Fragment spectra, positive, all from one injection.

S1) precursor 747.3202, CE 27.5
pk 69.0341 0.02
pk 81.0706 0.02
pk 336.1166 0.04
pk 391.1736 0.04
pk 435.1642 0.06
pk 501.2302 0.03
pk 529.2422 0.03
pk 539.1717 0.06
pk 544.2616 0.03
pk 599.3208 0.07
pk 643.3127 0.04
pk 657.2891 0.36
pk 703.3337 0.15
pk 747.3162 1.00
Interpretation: Small ions: 69.0341 C4H5O+. No confident formula. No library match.

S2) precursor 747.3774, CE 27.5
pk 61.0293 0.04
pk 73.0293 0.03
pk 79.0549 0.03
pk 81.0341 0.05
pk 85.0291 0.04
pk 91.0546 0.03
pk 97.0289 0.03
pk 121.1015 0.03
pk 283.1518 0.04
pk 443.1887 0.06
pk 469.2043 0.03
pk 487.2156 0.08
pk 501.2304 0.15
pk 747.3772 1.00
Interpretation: Ion C34H60NaO16+, likely [M+Na]+ of C34H60O16; structure open. (p = 0.77).
Annotated peaks: m/z 747.3772 precursor; m/z 501.2304 C22H38NaO11+; m/z 487.2156 C21H36NaO11+; m/z 469.2043 C21H34NaO10+; m/z 443.1887 C19H32NaO10+; m/z 283.1518 C13H24NaO5+; m/z 121.1015 C9H13+; m/z 97.0289 C5H5O2+; m/z 91.0546 C7H7+; m/z 85.0291 C4H5O2+; m/z 81.0341 C5H5O+; m/z 79.0549 C6H7+; m/z 73.0293 C3H5O2+; m/z 61.0293 C2H5O2+

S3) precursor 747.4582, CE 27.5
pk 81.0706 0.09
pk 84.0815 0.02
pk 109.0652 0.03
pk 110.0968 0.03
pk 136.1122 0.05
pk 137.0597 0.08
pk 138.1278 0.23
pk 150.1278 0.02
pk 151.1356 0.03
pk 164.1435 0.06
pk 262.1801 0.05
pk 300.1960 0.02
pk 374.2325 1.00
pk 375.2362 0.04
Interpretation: The ion at 374.2325 would be the monomer if this is a proton-bound dimer. Small ions: 164.1435 C11H18N+, 138.1278 C9H16N+. No confident formula. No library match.

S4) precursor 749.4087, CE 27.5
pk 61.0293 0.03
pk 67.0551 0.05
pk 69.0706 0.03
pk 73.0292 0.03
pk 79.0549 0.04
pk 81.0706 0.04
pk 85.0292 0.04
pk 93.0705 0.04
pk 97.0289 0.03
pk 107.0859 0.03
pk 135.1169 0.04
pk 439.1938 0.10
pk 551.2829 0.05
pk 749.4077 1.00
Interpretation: Tentative composition C38H62NaO13+. (p = 0.63).
Annotated peaks: m/z 749.4077 precursor; m/z 551.2829 C27H44NaO10+; m/z 439.1938 C20H32NaO9+; m/z 135.1169 C10H15+; m/z 107.0859 C8H11+; m/z 97.0289 C5H5O2+; m/z 93.0705 C7H9+; m/z 85.0292 C4H5O2+; m/z 81.0706 C6H9+; m/z 79.0549 C6H7+; m/z 73.0292 C3H5O2+; m/z 69.0706 C5H9+; m/z 67.0551 C5H7+; m/z 61.0293 C2H5O2+

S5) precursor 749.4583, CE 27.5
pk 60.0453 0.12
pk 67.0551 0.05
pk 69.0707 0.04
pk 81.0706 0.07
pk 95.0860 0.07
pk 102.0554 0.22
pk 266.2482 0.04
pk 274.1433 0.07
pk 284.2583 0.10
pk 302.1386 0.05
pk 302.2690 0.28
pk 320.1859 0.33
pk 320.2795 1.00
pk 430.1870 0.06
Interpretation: Small ions: 102.0554 C4H8NO2+, 95.0860 C7H11+. Formula candidates: C40H65N2O11+ (score 0.19, explains 81%). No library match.

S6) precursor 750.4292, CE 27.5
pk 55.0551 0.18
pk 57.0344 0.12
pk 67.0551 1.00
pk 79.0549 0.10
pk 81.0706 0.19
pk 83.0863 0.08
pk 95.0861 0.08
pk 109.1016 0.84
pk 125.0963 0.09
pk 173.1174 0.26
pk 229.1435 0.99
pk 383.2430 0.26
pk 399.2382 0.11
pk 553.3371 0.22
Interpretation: Small ions: 173.1174 C9H17O3+, 125.0963 C8H13O+, 109.1016 C8H13+, 95.0861 C7H11+. No confident formula. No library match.

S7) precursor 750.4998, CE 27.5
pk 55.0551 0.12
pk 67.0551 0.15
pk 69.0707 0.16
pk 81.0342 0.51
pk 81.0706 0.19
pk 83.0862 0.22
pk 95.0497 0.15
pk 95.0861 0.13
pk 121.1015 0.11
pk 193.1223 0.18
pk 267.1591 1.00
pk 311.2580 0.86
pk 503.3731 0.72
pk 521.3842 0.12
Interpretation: Small ions: 121.1015 C9H13+, 95.0861 C7H11+, 95.0497 C6H7O+. No confident formula. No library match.

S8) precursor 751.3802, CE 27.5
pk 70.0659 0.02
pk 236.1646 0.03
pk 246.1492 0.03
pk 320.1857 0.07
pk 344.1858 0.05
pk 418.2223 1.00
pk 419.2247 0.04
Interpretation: Formula candidates: C41H55N2O11+ (score 0.26, explains 89%). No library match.

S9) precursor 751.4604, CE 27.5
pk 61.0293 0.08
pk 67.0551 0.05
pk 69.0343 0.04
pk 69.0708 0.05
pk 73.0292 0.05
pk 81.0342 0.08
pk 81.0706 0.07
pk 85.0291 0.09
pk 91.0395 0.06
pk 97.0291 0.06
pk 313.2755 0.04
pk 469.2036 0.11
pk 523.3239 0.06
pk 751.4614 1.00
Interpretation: Small ions: 91.0395 C3H7O3+. No confident formula. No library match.

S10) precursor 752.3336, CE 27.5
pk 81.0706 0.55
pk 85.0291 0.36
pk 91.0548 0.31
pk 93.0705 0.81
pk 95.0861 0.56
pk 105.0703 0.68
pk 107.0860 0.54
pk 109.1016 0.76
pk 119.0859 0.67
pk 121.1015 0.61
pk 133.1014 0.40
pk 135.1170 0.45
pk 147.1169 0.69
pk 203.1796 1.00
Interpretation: Ion C33H54NO18+, likely [M+NH4]+ of C33H50O18; structure open. Likely class: Prenol lipids. (p = 0.87).
Annotated peaks: m/z 203.1796 C15H23+; m/z 147.1169 C11H15+; m/z 135.1170 C10H15+; m/z 133.1014 C10H13+; m/z 121.1015 C9H13+; m/z 119.0859 C9H11+; m/z 109.1016 C8H13+; m/z 107.0860 C8H11+; m/z 105.0703 C8H9+; m/z 95.0861 C7H11+; m/z 93.0705 C7H9+; m/z 91.0548 C7H7+; m/z 85.0291 C4H5O2+; m/z 81.0706 C6H9+

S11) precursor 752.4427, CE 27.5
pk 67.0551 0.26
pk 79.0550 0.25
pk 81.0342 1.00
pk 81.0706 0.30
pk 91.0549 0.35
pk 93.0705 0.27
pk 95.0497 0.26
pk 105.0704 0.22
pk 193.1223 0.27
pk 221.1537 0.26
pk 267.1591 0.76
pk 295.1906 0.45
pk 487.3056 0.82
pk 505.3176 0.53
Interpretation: Small ions: 105.0704 C8H9+, 95.0497 C6H7O+, 93.0705 C7H9+, 91.0549 C7H7+. No confident formula. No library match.

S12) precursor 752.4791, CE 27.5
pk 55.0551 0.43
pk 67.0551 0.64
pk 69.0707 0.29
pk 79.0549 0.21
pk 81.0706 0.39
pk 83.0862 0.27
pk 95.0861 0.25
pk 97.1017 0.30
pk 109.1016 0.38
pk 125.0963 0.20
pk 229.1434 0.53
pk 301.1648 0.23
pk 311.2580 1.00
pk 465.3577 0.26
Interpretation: Small ions: 125.0963 C8H13O+, 109.1016 C8H13+, 97.1017 C7H13+, 95.0861 C7H11+. No confident formula. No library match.

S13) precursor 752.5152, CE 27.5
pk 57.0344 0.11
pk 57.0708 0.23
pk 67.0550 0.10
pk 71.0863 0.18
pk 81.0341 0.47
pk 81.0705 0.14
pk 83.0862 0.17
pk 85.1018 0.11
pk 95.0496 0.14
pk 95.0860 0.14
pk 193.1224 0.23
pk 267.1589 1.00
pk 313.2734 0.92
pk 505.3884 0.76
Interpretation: Small ions: 95.0860 C7H11+, 95.0496 C6H7O+, 85.1018 C6H13+, 83.0862 C6H11+, 81.0341 C5H5O+. No confident formula. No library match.

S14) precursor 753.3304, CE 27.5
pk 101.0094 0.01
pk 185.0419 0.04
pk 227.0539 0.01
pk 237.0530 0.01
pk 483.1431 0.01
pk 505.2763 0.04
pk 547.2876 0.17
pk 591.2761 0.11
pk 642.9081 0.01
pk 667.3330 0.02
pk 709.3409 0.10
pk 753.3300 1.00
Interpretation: Ion C35H54NaO16+, likely [M+Na]+ of C35H54O16; structure open. (p = 0.80).
Annotated peaks: m/z 753.3300 precursor; m/z 709.3409 C34H54NaO14+ (CO2 lost); m/z 667.3330 C34H51O13+ (CH3NaO3 lost); m/z 591.2761 C29H44NaO11+; m/z 547.2876 C28H44NaO9+; m/z 505.2763 C26H42NaO8+; m/z 237.0530 C13H10NaO3+; m/z 185.0419 C6H10NaO5+

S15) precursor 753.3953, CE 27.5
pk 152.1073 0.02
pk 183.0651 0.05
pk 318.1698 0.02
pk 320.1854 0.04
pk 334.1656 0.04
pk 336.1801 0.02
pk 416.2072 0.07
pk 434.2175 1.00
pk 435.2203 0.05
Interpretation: Formula candidates: C41H57N2O11+ (score 0.14, explains 92%). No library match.

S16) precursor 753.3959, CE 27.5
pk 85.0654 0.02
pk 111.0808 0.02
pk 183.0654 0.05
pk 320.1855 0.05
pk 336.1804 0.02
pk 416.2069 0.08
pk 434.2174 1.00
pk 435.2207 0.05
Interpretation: Formula candidates: C41H57N2O11+ (score 0.12, explains 91%). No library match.

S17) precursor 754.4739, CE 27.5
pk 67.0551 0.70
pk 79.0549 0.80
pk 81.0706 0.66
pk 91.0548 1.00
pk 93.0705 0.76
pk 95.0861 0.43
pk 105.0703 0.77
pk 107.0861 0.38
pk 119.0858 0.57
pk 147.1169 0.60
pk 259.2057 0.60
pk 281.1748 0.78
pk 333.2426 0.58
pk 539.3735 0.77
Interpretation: Small ions: 147.1169 C11H15+, 119.0858 C9H11+, 107.0861 C8H11+, 105.0703 C8H9+, 95.0861 C7H11+, 93.0705 C7H9+, 91.0548 C7H7+. No confident formula. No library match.

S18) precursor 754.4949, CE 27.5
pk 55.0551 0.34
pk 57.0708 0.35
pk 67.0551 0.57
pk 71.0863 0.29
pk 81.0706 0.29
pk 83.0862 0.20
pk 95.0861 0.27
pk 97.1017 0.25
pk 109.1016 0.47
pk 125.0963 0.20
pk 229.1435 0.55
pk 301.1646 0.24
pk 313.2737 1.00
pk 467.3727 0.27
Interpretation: Ion C37H72NO14+, likely [M+NH4]+ of C37H68O14; structure open. (p = 0.77).
Annotated peaks: m/z 467.3727 C28H51O5+; m/z 313.2737 C19H37O3+; m/z 301.1646 C15H25O6+; m/z 229.1435 C12H21O4+; m/z 125.0963 C8H13O+; m/z 109.1016 C8H13+; m/z 97.1017 C7H13+; m/z 95.0861 C7H11+; m/z 83.0862 C6H11+; m/z 81.0706 C6H9+; m/z 71.0863 C5H11+; m/z 67.0551 C5H7+; m/z 57.0708 C4H9+; m/z 55.0551 C4H7+

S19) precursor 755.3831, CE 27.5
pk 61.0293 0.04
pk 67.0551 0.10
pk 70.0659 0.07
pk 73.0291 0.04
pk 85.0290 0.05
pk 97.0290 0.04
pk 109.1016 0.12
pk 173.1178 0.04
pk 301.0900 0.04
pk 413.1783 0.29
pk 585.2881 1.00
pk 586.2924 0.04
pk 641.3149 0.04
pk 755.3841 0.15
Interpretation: Small ions: 109.1016 C8H13+, 85.0290 C4H5O2+. Formula candidates: C36H60NaO15+ (score 0.11, explains 68%). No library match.

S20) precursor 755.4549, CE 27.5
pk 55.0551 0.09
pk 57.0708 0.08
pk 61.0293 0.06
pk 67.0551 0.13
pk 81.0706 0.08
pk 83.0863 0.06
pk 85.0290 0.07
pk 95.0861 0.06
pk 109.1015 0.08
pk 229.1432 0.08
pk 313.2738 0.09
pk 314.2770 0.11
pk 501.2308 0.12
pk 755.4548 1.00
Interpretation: Small ions: 109.1015 C8H13+, 95.0861 C7H11+, 85.0290 C4H5O2+. No confident formula. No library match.

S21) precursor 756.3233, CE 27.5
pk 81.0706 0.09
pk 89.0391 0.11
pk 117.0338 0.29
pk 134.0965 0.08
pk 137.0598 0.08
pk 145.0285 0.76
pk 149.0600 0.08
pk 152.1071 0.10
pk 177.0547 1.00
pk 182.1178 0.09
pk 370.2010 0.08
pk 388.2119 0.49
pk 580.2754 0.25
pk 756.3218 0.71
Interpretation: Ion C39H50NO14+, likely [M+H]+ of C39H49NO14; structure open. (p = 0.79).
Annotated peaks: m/z 756.3218 precursor; m/z 580.2754 C29H42NO11+; m/z 388.2119 C22H30NO5+; m/z 370.2010 C22H28NO4+; m/z 182.1178 C10H16NO2+; m/z 177.0547 C10H9O3+; m/z 152.1071 C9H14NO+; m/z 149.0600 C9H9O2+; m/z 145.0285 C9H5O2+; m/z 137.0598 C8H9O2+; m/z 134.0965 C9H12N+; m/z 117.0338 C8H5O+; m/z 89.0391 C7H5+; m/z 81.0706 C6H9+

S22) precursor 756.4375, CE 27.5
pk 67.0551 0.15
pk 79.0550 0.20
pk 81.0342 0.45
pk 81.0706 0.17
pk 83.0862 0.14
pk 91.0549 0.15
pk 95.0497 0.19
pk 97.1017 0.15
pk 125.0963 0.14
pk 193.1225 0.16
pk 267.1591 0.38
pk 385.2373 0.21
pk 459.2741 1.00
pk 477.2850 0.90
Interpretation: Small ions: 125.0963 C8H13O+, 97.1017 C7H13+, 95.0497 C6H7O+, 91.0549 C7H7+. No confident formula. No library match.

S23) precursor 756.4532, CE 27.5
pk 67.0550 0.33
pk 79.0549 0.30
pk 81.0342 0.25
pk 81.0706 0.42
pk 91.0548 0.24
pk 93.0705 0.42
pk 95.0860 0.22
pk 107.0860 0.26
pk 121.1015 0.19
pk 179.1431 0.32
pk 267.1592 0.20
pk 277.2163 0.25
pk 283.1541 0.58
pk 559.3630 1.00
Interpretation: Tentative composition C39H66NO13+. (p = 0.63).
Annotated peaks: m/z 559.3630 C33H51O7+; m/z 283.1541 C15H23O5+; m/z 277.2163 C18H29O2+; m/z 267.1592 C15H23O4+; m/z 179.1431 C12H19O+; m/z 121.1015 C9H13+; m/z 107.0860 C8H11+; m/z 95.0860 C7H11+; m/z 93.0705 C7H9+; m/z 91.0548 C7H7+; m/z 81.0706 C6H9+; m/z 81.0342 C5H5O+; m/z 79.0549 C6H7+; m/z 67.0550 C5H7+

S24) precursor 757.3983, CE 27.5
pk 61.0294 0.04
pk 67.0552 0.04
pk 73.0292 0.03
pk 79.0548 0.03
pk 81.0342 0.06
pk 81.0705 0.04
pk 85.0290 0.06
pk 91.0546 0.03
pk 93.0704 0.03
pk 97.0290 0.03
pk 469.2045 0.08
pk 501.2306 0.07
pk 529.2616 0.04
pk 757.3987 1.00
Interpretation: Small ions: 97.0290 C5H5O2+, 93.0704 C7H9+, 91.0546 C7H7+, 85.0290 C4H5O2+, 79.0548 C6H7+. No confident formula. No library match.

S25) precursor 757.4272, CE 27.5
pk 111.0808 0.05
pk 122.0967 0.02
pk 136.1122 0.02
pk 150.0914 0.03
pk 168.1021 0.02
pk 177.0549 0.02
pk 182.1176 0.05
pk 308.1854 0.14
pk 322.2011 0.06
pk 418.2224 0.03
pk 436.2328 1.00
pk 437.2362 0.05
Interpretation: Formula candidates: C41H61N2O11+ (score 0.12, explains 86%). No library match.

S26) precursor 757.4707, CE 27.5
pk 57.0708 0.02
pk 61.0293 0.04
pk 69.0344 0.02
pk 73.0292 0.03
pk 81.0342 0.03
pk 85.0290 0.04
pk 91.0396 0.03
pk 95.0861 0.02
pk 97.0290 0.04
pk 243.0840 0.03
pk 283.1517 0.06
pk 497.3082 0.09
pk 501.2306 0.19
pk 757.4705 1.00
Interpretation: Ion C38H70NaO13+, likely [M+Na]+ of C38H70O13; structure open. (p = 0.87).
Annotated peaks: m/z 757.4705 precursor; m/z 501.2306 C22H38NaO11+; m/z 497.3082 C25H46NaO8+; m/z 283.1517 C13H24NaO5+; m/z 243.0840 C9H16NaO6+; m/z 97.0290 C5H5O2+; m/z 95.0861 C7H11+; m/z 91.0396 C3H7O3+; m/z 85.0290 C4H5O2+; m/z 81.0342 C5H5O+; m/z 73.0292 C3H5O2+; m/z 69.0344 C4H5O+; m/z 61.0293 C2H5O2+; m/z 57.0708 C4H9+

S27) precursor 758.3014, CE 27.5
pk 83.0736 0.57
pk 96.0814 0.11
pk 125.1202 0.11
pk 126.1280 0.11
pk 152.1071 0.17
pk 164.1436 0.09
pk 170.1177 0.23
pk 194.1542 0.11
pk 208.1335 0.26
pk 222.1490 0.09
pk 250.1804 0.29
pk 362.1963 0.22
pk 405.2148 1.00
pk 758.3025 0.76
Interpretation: Small ions: 170.1177 C9H16NO2+, 164.1436 C11H18N+, 152.1071 C9H14NO+, 126.1280 C8H16N+, 96.0814 C6H10N+. No confident formula. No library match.

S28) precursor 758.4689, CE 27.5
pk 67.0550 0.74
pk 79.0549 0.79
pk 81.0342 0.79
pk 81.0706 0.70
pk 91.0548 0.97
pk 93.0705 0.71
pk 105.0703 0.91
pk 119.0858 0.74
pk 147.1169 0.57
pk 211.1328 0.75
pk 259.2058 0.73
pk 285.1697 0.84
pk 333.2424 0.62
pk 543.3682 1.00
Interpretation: Ion C39H68NO13+, likely [M+NH4]+ of C39H64O13; structure open. (p = 0.81).
Annotated peaks: m/z 333.2424 C21H33O3+; m/z 285.1697 C15H25O5+; m/z 259.2058 C18H27O+; m/z 211.1328 C12H19O3+; m/z 147.1169 C11H15+; m/z 119.0858 C9H11+; m/z 105.0703 C8H9+; m/z 93.0705 C7H9+; m/z 91.0548 C7H7+; m/z 81.0706 C6H9+; m/z 81.0342 C5H5O+; m/z 79.0549 C6H7+; m/z 67.0550 C5H7+

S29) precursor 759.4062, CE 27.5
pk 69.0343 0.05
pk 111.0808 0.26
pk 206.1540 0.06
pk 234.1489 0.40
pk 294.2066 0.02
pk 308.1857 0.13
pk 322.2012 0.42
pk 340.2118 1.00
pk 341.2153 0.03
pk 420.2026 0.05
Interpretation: Small ions: 111.0808 C7H11O+. Formula candidates: C40H59N2O12+ (score 0.19, explains 84%). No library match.

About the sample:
Species named by the depositors: Stemona japonica
Acquired on: Q Exactive
Project: Reference metabolome of Stemona japonica, several tissues, redundant spectra removed
